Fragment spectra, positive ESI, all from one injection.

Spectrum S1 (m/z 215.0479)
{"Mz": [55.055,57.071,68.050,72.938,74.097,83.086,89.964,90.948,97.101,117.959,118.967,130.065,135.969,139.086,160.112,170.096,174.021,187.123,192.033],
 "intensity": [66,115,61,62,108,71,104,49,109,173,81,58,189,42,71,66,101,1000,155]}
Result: Small ions: 83.086 C6H11+, 68.050 C4H6N+. No formula scored well. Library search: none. RT = 506 s

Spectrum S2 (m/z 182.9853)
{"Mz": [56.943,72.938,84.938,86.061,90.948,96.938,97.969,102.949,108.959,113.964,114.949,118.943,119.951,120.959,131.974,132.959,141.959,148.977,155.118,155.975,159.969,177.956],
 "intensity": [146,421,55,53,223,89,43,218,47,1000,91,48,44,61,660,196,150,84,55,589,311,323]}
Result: Reads as inorganic or metal-containing ion. RT = 506 s

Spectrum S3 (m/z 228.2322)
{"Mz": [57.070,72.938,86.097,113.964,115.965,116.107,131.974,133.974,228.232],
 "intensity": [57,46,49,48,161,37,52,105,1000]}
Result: The ion is C14H30NO+. A better scan would help confirm this. RT = 506 s

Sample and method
Species: Bacillus subtilis
Study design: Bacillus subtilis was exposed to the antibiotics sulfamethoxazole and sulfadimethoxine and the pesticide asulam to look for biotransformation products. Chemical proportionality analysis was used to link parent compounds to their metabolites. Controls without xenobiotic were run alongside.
Treatment: sulfamethoxazole
Dataset: ChemProp2-Xenobiotic Metabolism
Repository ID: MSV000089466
